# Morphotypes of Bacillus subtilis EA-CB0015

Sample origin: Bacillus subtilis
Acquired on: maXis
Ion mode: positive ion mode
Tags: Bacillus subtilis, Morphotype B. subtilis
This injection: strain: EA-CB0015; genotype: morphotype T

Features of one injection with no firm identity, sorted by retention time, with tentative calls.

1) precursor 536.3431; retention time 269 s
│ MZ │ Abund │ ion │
│ 97.1043 │ 4 │  │
│ 102.0556 │ 26 │ C4H8NO2+ │
│ 120.0666 │ 100 │ C4H10NO3+ │
│ 121.0463 │ 3 │  │
│ 121.0726 │ 5 │  │
│ 121.1011 │ 6 │ C9H13+ │
│ 135.1148 │ 5 │  │
│ 163.1429 │ 3 │  │
│ 219.2125 │ 7 │ C16H27+ │
│ 237.2182 │ 10 │  │
│ 320.2666 │ 3 │  │
│ 338.2665 │ 9 │  │
│ 356.2768 │ 26 │  │
│ 357.2841 │ 7 │  │
C26H50NO10+; most likely C26H49NO10 as [M+H]+. No structure assigned. This scan alone may not settle the call.

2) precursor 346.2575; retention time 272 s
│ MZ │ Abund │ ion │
│ 95.0892 │ 5 │  │
│ 97.0622 │ 6 │  │
│ 102.0581 │ 62 │  │
│ 107.0844 │ 7 │ C8H11+ │
│ 108.0939 │ 5 │  │
│ 109.1030 │ 15 │  │
│ 120.0663 │ 100 │ C4H10NO3+ │
│ 121.1038 │ 6 │  │
│ 191.1773 │ 8 │  │
│ 244.1087 │ 5 │  │
│ 249.9823 │ 4 │  │
│ 307.1537 │ 5 │  │
│ 310.2404 │ 6 │ C18H32NO3+ (2 H2O lost) │
│ 311.2628 │ 6 │  │
C18H36NO5+; most likely C18H35NO5 as [M+H]+. No structure assigned. Class: Carboxylic acids and derivatives. This scan alone may not settle the call.

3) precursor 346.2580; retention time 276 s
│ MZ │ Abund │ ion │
│ 97.0621 │ 11 │  │
│ 102.0566 │ 44 │ C4H8NO2+ │
│ 109.1004 │ 9 │ C8H13+ │
│ 120.0672 │ 100 │ C4H10NO3+ │
│ 121.0712 │ 9 │  │
│ 121.0981 │ 6 │  │
│ 135.1234 │ 5 │  │
│ 136.1186 │ 5 │  │
│ 140.0379 │ 5 │  │
│ 147.1153 │ 6 │  │
│ 159.0482 │ 5 │  │
│ 191.1763 │ 9 │  │
│ 199.1713 │ 5 │ C12H23O2+ │
│ 264.2334 │ 18 │ C17H30NO+ (CH6O4 lost) │
C18H36NO5+; most likely C18H35NO5 as [M+H]+. No structure assigned. Class: Carboxylic acids and derivatives.

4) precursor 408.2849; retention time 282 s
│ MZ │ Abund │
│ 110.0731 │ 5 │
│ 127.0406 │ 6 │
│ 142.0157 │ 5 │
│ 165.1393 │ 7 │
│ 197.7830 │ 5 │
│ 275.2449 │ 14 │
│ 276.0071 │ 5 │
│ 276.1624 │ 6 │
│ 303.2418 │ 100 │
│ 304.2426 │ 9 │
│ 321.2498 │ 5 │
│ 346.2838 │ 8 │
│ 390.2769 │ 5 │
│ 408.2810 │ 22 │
Formula candidates: C22H38N3O4+, score 0.59; C20H43NO5P+, score 0.14. The first would be C22H37N3O4 as [M+H]+. Under C22H38N3O4+: fragments: 390.2769 C22H36N3O3+, 165.1393 C10H17N2+, 127.0406 C6H7O3+.

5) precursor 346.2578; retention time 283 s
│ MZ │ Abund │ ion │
│ 95.0876 │ 8 │  │
│ 97.1045 │ 9 │  │
│ 106.0504 │ 100 │ C3H8NO3+ │
│ 107.0513 │ 10 │  │
│ 107.0863 │ 22 │ C8H11+ │
│ 120.0644 │ 21 │  │
│ 123.1185 │ 32 │ C9H15+ │
│ 135.1171 │ 16 │ C10H15+ │
│ 177.0698 │ 7 │  │
│ 218.0566 │ 7 │  │
│ 223.2082 │ 13 │ C15H27O+ │
│ 264.2299 │ 12 │  │
│ 280.2283 │ 16 │ C17H30NO2+ (CH6O3 lost) │
│ 310.2351 │ 20 │  │
C18H36NO5+; most likely C18H35NO5 as [M+H]+. No structure assigned. Class: Carboxylic acids and derivatives.
Ranked candidates for C18H35NO5 [M+H]+: 11% CCCCCCCCCCCCC(O)CC(=O)NC(CO)C(=O)O (in silico); 89% something else

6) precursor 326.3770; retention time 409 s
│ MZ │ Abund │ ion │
│ 113.9489 │ 2 │  │
│ 148.0840 │ 2 │  │
│ 153.0912 │ 2 │  │
│ 184.2094 │ 2 │  │
│ 186.2204 │ 33 │ C12H28N+ │
│ 187.2234 │ 5 │  │
│ 192.0925 │ 2 │  │
│ 233.0343 │ 2 │  │
│ 233.1153 │ 2 │  │
│ 253.1572 │ 2 │  │
│ 291.1399 │ 2 │  │
│ 305.8053 │ 1 │  │
│ 326.3777 │ 100 │ precursor │
[M]+ of C22H48N; probably Didecyl-dimethylammonium, CCCCCCCCCC[N+](C)(C)CCCCCCCCCC or a near isomer. Class: Organonitrogen compounds.
Ranked candidates for C22H48N [M]+: 39% Didecyl-dimethylammonium, CCCCCCCCCC[N+](C)(C)CCCCCCCCCC; 61% something else

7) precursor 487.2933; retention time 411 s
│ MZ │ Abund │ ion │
│ 153.0645 │ 3 │  │
│ 197.0844 │ 3 │  │
│ 253.8430 │ 3 │  │
│ 263.0475 │ 32 │  │
│ 264.0450 │ 3 │  │
│ 319.1090 │ 61 │ C17H20O4P+ │
│ 320.1084 │ 5 │  │
│ 360.1404 │ 3 │  │
│ 361.1152 │ 4 │  │
│ 375.1714 │ 100 │ C21H28O4P+ │
│ 376.1682 │ 7 │  │
│ 377.1813 │ 5 │  │
│ 389.8960 │ 4 │  │
│ 431.2391 │ 7 │ C25H36O4P+ (C4H8 lost) │
[M+H]+ of C29H43O4P; best candidate, uncertain: CC(C)(C)c1cc2c(c(C(C)(C)C)c1)OP(=O)(O)Oc1c(cc(C(C)(C)C)cc1C(C)(C)C)C2. This scan alone may not settle the call.
Ranked candidates for C29H43O4P [M+H]+: 53% CC(C)(C)c1cc2c(c(C(C)(C)C)c1)OP(=O)(O)Oc1c(cc(C(C)(C)C)cc1C(C)(C)C)C2; 47% something else

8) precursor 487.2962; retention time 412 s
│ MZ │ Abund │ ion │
│ 262.9838 │ 3 │  │
│ 263.0472 │ 64 │ C13H12O4P+ │
│ 264.0507 │ 19 │  │
│ 268.0903 │ 3 │  │
│ 319.1097 │ 95 │ C17H20O4P+ │
│ 319.2357 │ 2 │  │
│ 320.1110 │ 20 │  │
│ 321.1188 │ 4 │  │
│ 360.1264 │ 3 │  │
│ 375.1721 │ 100 │ C21H28O4P+ │
│ 376.1743 │ 19 │  │
│ 393.1731 │ 3 │  │
│ 431.2274 │ 11 │  │
│ 487.2896 │ 3 │  │
[M+H]+ of C29H43O4P; best candidate, uncertain: CC(C)(C)c1cc2c(c(C(C)(C)C)c1)OP(=O)(O)Oc1c(cc(C(C)(C)C)cc1C(C)(C)C)C2. Class: Organic phosphoric acids and derivatives.
Ranked candidates for C29H43O4P [M+H]+: 57% CC(C)(C)c1cc2c(c(C(C)(C)C)c1)OP(=O)(O)Oc1c(cc(C(C)(C)C)cc1C(C)(C)C)C2; 43% something else

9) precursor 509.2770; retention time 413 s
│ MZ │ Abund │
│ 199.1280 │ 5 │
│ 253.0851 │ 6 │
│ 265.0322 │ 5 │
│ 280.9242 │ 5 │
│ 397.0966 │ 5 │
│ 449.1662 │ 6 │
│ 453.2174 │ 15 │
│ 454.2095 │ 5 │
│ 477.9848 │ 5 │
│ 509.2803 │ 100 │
The ion is C29H43NaO4P+. This ion alone may not settle the call.

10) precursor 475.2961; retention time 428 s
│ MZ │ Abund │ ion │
│ 132.0917 │ 5 │  │
│ 147.0968 │ 5 │  │
│ 147.1160 │ 10 │ C11H15+ │
│ 251.0440 │ 84 │  │
│ 252.0477 │ 16 │  │
│ 305.2228 │ 6 │ C16H34O3P+ │
│ 307.1074 │ 100 │ C16H20O4P+ │
│ 308.1117 │ 20 │  │
│ 309.1130 │ 7 │  │
│ 348.1398 │ 5 │  │
│ 360.2384 │ 5 │  │
│ 363.1710 │ 81 │ C20H28O4P+ │
│ 364.1689 │ 9 │  │
│ 419.2368 │ 6 │ C24H36O4P+ (C4H8 lost) │
C28H44O4P+; most likely C28H43O4P as [M+H]+. No structure assigned. Class: Organic phosphoric acids and derivatives.
Ranked candidates for C28H43O4P [M+H]+: 30% bis(2,4-ditert-butylphenyl) hydrogen phosphate, CC(C)(C)c1ccc(OP(=O)(O)Oc2ccc(C(C)(C)C)cc2C(C)(C)C)c(C(C)(C)C)c1; 7% bis(2,6-ditert-butylphenyl) hydrogen phosphate, CC(C)(C)c1cccc(C(C)(C)C)c1OP(=O)(O)Oc1c(C(C)(C)C)cccc1C(C)(C)C; 4% CC(C)(C)CC(C)(C)c1ccc(OP(=O)(O)Oc2ccc(C(C)(C)CC(C)(C)C)cc2)cc1; 3% bis(3,5-ditert-butylphenyl) hydrogen phosphate, CC(C)(C)c1cc(OP(=O)(O)Oc2cc(C(C)(C)C)cc(C(C)(C)C)c2)cc(C(C)(C)C)c1; 56% something else

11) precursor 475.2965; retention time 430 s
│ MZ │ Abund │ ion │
│ 137.1017 │ 4 │  │
│ 147.1173 │ 6 │ C11H15+ │
│ 168.9651 │ 4 │  │
│ 201.9902 │ 3 │  │
│ 207.0995 │ 3 │  │
│ 251.0475 │ 100 │ C12H12O4P+ │
│ 252.0485 │ 19 │  │
│ 307.1054 │ 60 │  │
│ 308.1213 │ 6 │  │
│ 316.1147 │ 4 │  │
│ 363.1701 │ 43 │ C20H28O4P+ │
│ 364.1542 │ 3 │  │
│ 364.1789 │ 5 │  │
│ 416.3362 │ 4 │  │
C28H44O4P+; most likely C28H43O4P as [M+H]+. No structure assigned. Class: Organic phosphoric acids and derivatives.
Ranked candidates for C28H43O4P [M+H]+: 30% bis(2,4-ditert-butylphenyl) hydrogen phosphate, CC(C)(C)c1ccc(OP(=O)(O)Oc2ccc(C(C)(C)C)cc2C(C)(C)C)c(C(C)(C)C)c1; 7% bis(2,6-ditert-butylphenyl) hydrogen phosphate, CC(C)(C)c1cccc(C(C)(C)C)c1OP(=O)(O)Oc1c(C(C)(C)C)cccc1C(C)(C)C; 4% CC(C)(C)CC(C)(C)c1ccc(OP(=O)(O)Oc2ccc(C(C)(C)CC(C)(C)C)cc2)cc1; 3% bis(3,5-ditert-butylphenyl) hydrogen phosphate, CC(C)(C)c1cc(OP(=O)(O)Oc2cc(C(C)(C)C)cc(C(C)(C)C)c2)cc(C(C)(C)C)c1; 56% something else

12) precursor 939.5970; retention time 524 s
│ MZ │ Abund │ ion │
│ 179.1053 │ 3 │ C9H16NaO2+ │
│ 220.1821 │ 4 │  │
│ 249.1071 │ 3 │  │
│ 415.1751 │ 7 │  │
│ 466.7265 │ 4 │  │
│ 471.2414 │ 3 │ C27H35O7+ │
│ 472.2520 │ 4 │  │
│ 527.2966 │ 5 │ C29H44NaO7+ │
│ 529.3099 │ 5 │ C36H42NaO2+ │
│ 583.3608 │ 4 │  │
│ 637.2925 │ 4 │  │
│ 695.3643 │ 3 │  │
│ 937.5715 │ 9 │  │
│ 939.5978 │ 100 │ precursor │
Best ion formula, uncertain: C56H84NaO10+. This ion alone may not settle the call.

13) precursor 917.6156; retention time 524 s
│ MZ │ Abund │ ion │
│ 219.1785 │ 14 │  │
│ 259.1649 │ 47 │  │
│ 260.1721 │ 22 │  │
│ 415.1744 │ 100 │ C23H27O7+ │
│ 416.1802 │ 30 │  │
│ 471.2356 │ 97 │  │
│ 472.2367 │ 10 │  │
│ 527.3000 │ 98 │ C31H43O7+ │
│ 528.3017 │ 24 │  │
│ 563.2347 │ 23 │  │
│ 581.2446 │ 12 │ C32H37O10+ │
│ 637.3069 │ 13 │ C36H45O10+ │
│ 675.3517 │ 13 │ C40H51O9+ │
│ 731.4219 │ 18 │ C44H59O9+ │
Likely CC(C)(C)c1cc(CCC(=O)OCC(CO)(COC(=O)CCc2cc(C(C)(C)C)c(O)c(C(C)(C)C)c2)COC(=O)CCc2cc(C(C)(C)C)c(O)c(C(C)(C)C)c2)cc(C(C)(C)C)c1O (C56H84O10, [M+H]+).
Ranked candidates for C56H84O10 [M+H]+: 70% CC(C)(C)c1cc(CCC(=O)OCC(CO)(COC(=O)CCc2cc(C(C)(C)C)c(O)c(C(C)(C)C)c2)COC(=O)CCc2cc(C(C)(C)C)c(O)c(C(C)(C)C)c2)cc(C(C)(C)C)c1O; 30% something else

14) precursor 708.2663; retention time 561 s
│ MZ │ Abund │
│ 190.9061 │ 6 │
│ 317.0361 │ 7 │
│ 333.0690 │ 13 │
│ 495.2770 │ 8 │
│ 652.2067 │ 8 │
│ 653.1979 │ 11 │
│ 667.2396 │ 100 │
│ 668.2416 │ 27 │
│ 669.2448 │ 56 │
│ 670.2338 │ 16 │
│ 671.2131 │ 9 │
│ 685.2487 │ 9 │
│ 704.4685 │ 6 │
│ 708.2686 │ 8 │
Formula candidates: C30H46NO18+, score 0.11; C37H42NO13+, score 0.10.

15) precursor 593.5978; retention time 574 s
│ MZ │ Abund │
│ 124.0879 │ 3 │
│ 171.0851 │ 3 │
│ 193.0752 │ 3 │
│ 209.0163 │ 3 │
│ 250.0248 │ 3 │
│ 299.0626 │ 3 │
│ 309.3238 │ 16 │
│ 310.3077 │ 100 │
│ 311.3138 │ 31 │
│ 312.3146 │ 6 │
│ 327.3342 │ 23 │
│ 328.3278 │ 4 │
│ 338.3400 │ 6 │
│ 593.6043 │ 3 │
Best ion formula, uncertain: C38H77N2O2+. This scan alone may not settle the call.

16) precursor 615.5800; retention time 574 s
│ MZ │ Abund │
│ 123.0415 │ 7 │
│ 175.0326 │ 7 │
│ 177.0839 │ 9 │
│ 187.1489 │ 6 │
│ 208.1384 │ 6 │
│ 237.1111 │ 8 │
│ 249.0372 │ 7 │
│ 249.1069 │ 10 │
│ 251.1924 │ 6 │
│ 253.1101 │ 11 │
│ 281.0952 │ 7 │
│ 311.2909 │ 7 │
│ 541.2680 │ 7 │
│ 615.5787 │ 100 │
The ion is C38H76N2NaO2+. This ion alone may not settle the call.

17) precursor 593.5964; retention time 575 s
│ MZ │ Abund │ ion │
│ 123.0382 │ 1 │  │
│ 282.2838 │ 2 │  │
│ 287.1213 │ 1 │  │
│ 296.0844 │ 1 │  │
│ 307.2254 │ 1 │  │
│ 309.1284 │ 1 │  │
│ 309.3259 │ 7 │ C20H41N2+ │
│ 310.3091 │ 100 │ C20H40NO+ │
│ 311.3115 │ 21 │  │
│ 312.3128 │ 2 │  │
│ 327.3364 │ 14 │ C20H43N2O+ │
│ 328.3397 │ 3 │  │
│ 338.3441 │ 5 │ C22H44NO+ │
│ 591.3787 │ 1 │  │
[M+H]+ of C38H76N2O2; probably CCCCCCCCCCCCCCCCCC(=O)NCCNC(=O)CCCCCCCCCCCCCCCCC or a near isomer. Class: Fatty Acyls.
Ranked candidates for C38H76N2O2 [M+H]+: 74% CCCCCCCCCCCCCCCCCC(=O)NCCNC(=O)CCCCCCCCCCCCCCCCC; 26% something else

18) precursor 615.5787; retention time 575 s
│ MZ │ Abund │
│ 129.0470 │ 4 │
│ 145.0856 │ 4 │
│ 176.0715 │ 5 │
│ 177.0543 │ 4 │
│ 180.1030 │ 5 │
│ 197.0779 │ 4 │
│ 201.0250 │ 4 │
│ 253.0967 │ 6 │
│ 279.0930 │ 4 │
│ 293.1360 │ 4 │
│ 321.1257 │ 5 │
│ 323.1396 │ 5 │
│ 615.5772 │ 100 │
The ion is C38H76N2NaO2+. This ion alone may not settle the call.

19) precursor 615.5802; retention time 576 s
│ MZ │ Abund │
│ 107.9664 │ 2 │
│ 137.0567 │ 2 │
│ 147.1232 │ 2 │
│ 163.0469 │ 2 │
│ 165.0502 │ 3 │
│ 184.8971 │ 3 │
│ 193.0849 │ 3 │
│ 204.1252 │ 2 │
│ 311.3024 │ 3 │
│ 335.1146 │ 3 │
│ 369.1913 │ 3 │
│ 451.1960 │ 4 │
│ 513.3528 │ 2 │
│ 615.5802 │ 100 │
The ion is C38H76N2NaO2+. This ion alone may not settle the call.

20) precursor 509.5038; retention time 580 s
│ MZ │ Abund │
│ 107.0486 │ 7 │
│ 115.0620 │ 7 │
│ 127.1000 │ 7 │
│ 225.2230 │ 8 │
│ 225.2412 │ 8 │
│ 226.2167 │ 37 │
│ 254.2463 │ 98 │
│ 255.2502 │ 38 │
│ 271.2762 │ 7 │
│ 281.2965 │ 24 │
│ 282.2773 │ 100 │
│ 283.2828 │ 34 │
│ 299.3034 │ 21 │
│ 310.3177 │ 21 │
The ion is C32H65N2O2+. This scan alone may not settle the call.

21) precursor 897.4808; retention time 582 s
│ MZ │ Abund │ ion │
│ 107.0505 │ 23 │ C7H7O+ │
│ 149.0608 │ 14 │ C9H9O2+ │
│ 163.1116 │ 37 │ C11H15O+ │
│ 205.1259 │ 11 │  │
│ 219.1757 │ 6 │ C15H23O+ │
│ 415.1818 │ 17 │ C16H31O12+ │
│ 527.3124 │ 6 │  │
│ 563.2259 │ 100 │ C32H35O9+ │
│ 564.2290 │ 28 │  │
│ 619.2891 │ 63 │ C36H43O9+ │
│ 620.3087 │ 12 │  │
│ 675.3507 │ 31 │ C40H51O9+ │
│ 676.3544 │ 6 │  │
│ 711.2892 │ 5 │  │
Best ion formula, uncertain: C53H69O12+.
Ranked candidates for C53H68O12 [M+H]+: 14% CC(C)(C)c1cc(CCC(=O)OCC(COC(=O)CCc2ccc(O)cc2)(COC(=O)CCc2ccc(O)cc2)COC(=O)CCc2cc(C(C)(C)C)c(O)c(C(C)(C)C)c2)ccc1O (in silico); 86% something else

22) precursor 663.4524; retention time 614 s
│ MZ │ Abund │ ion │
│ 232.9755 │ 4 │  │
│ 383.1413 │ 4 │ C22H24O4P+ │
│ 439.2008 │ 35 │ C26H32O4P+ │
│ 440.2043 │ 8 │  │
│ 495.1771 │ 8 │  │
│ 495.2657 │ 100 │ C30H40O4P+ │
│ 496.2670 │ 43 │  │
│ 497.2744 │ 8 │  │
│ 551.2711 │ 5 │  │
│ 551.3262 │ 67 │ C34H48O4P+ │
│ 552.3306 │ 18 │  │
│ 607.3936 │ 26 │ C38H56O4P+ (C4H8 lost) │
│ 608.3871 │ 11 │  │
│ 663.4532 │ 6 │ precursor │
Likely Tris(2,4-di-tert-butylphenyl)phosphate, CC(C)(C)c1ccc(OP(=O)(Oc2ccc(C(C)(C)C)cc2C(C)(C)C)Oc2ccc(C(C)(C)C)cc2C(C)(C)C)c(C(C)(C)C)c1 (C42H63O4P, [M+H]+). Class: Organic phosphoric acids and derivatives.
Ranked candidates for C42H63O4P [M+H]+: 82% Tris(2,4-di-tert-butylphenyl)phosphate, CC(C)(C)c1ccc(OP(=O)(Oc2ccc(C(C)(C)C)cc2C(C)(C)C)Oc2ccc(C(C)(C)C)cc2C(C)(C)C)c(C(C)(C)C)c1; 18% something else

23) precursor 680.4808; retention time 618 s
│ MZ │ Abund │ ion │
│ 383.1407 │ 5 │ C22H24O4P+ │
│ 439.2022 │ 21 │ C26H32O4P+ │
│ 440.1687 │ 4 │  │
│ 440.2069 │ 5 │  │
│ 495.2650 │ 100 │ C30H40O4P+ │
│ 496.2707 │ 30 │  │
│ 497.2665 │ 5 │  │
│ 551.3260 │ 84 │ C34H48O4P+ │
│ 552.3291 │ 24 │  │
│ 607.3926 │ 43 │ C38H56O4P+ (C4H11N lost) │
│ 608.3894 │ 21 │ C37H55NO4P+ (C5H12 lost) │
│ 609.3948 │ 5 │  │
│ 663.4506 │ 18 │ C42H64O4P+ (NH3 lost) │
│ 664.4409 │ 8 │  │
Best ion formula, uncertain: C42H67NO4P+. Class: Organic phosphoric acids and derivatives.

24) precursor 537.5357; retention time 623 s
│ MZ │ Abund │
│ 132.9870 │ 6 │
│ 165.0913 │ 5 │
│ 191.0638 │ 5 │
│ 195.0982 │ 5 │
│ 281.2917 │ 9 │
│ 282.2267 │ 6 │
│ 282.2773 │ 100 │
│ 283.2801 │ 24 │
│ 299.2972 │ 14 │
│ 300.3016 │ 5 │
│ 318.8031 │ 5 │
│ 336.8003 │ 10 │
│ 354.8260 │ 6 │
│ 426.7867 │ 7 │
The ion is C34H69N2O2+. This scan alone may not settle the call.

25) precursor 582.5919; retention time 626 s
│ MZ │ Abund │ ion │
│ 137.0587 │ 1 │  │
│ 251.1161 │ 1 │  │
│ 264.1330 │ 1 │  │
│ 281.2932 │ 17 │  │
│ 282.2784 │ 100 │ C18H36NO+ │
│ 282.3494 │ 1 │  │
│ 283.2814 │ 19 │  │
│ 284.2920 │ 1 │  │
│ 299.3053 │ 34 │ C18H39N2O+ │
│ 300.3093 │ 7 │  │
│ 310.3049 │ 1 │  │
│ 353.1699 │ 1 │  │
│ 537.5380 │ 6 │ C34H69N2O2+ (C2H7N lost) │
│ 538.5338 │ 2 │  │
[M+NH4]+ of C36H72N2O2; probably N-[2-(hexadecanoylamino)ethyl]octadecanamide, CCCCCCCCCCCCCCCCCC(=O)NCCNC(=O)CCCCCCCCCCCCCCC or a near isomer.
Ranked candidates for C36H72N2O2 [M+NH4]+: 71% N-[2-(hexadecanoylamino)ethyl]octadecanamide, CCCCCCCCCCCCCCCCCC(=O)NCCNC(=O)CCCCCCCCCCCCCCC; 29% something else

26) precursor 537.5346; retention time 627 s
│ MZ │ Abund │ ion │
│ 254.2463 │ 1 │  │
│ 281.2950 │ 12 │ C18H37N2+ │
│ 282.2778 │ 100 │ C18H36NO+ │
│ 283.2825 │ 21 │  │
│ 284.2827 │ 2 │  │
│ 299.3045 │ 11 │ C18H39N2O+ │
│ 300.3069 │ 2 │  │
Tentatively N-[2-(hexadecanoylamino)ethyl]hexadecanamide, CCCCCCCCCCCCCCCC(=O)NCCNC(=O)CCCCCCCCCCCCCCC or a related isomer (C34H68N2O2, [M+H]+). Class: Fatty Acyls.
Ranked candidates for C34H68N2O2 [M+H]+: 68% N-[2-(hexadecanoylamino)ethyl]hexadecanamide, CCCCCCCCCCCCCCCC(=O)NCCNC(=O)CCCCCCCCCCCCCCC; 32% something else

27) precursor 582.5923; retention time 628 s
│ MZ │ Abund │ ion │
│ 96.9232 │ 1 │  │
│ 145.1080 │ 2 │  │
│ 193.0881 │ 2 │  │
│ 198.9668 │ 1 │  │
│ 254.2520 │ 2 │  │
│ 281.2935 │ 21 │ C18H37N2+ │
│ 282.2789 │ 100 │ C18H36NO+ │
│ 283.2810 │ 20 │  │
│ 299.3041 │ 29 │ C18H39N2O+ │
│ 300.3025 │ 5 │ C17H38N3O+ │
│ 381.1650 │ 1 │  │
│ 523.2263 │ 2 │  │
│ 537.5292 │ 4 │  │
│ 538.5416 │ 2 │  │
[M+NH4]+ of C36H72N2O2; probably N-[2-(hexadecanoylamino)ethyl]octadecanamide, CCCCCCCCCCCCCCCCCC(=O)NCCNC(=O)CCCCCCCCCCCCCCC or a near isomer.
Ranked candidates for C36H72N2O2 [M+NH4]+: 70% N-[2-(hexadecanoylamino)ethyl]octadecanamide, CCCCCCCCCCCCCCCCCC(=O)NCCNC(=O)CCCCCCCCCCCCCCC; 30% something else

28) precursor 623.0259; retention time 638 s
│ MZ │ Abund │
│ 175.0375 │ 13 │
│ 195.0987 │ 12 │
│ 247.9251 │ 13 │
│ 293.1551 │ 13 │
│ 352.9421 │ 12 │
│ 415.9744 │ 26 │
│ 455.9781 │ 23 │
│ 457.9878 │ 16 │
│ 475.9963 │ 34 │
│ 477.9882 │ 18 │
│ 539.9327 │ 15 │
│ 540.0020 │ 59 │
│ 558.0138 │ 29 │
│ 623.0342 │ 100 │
Reads as inorganic or metal-containing ion. This scan alone may not settle the call.

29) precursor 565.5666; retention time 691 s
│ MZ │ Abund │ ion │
│ 158.9650 │ 3 │  │
│ 175.0358 │ 3 │  │
│ 226.9508 │ 3 │  │
│ 281.2918 │ 12 │  │
│ 282.2778 │ 100 │ C18H36NO+ │
│ 283.2824 │ 18 │  │
│ 284.2864 │ 5 │  │
│ 299.3074 │ 20 │ C18H39N2O+ │
│ 300.3136 │ 4 │  │
│ 309.3262 │ 17 │ C20H41N2+ │
│ 310.3110 │ 79 │ C20H40NO+ │
│ 311.3136 │ 22 │  │
│ 327.3373 │ 15 │ C20H43N2O+ │
│ 328.3378 │ 5 │  │
[M+H]+ of C36H72N2O2; probably N-[2-(hexadecanoylamino)ethyl]octadecanamide, CCCCCCCCCCCCCCCCCC(=O)NCCNC(=O)CCCCCCCCCCCCCCC or a near isomer. Class: Fatty Acyls.
Ranked candidates for C36H72N2O2 [M+H]+: 73% N-[2-(hexadecanoylamino)ethyl]octadecanamide, CCCCCCCCCCCCCCCCCC(=O)NCCNC(=O)CCCCCCCCCCCCCCC; 27% something else
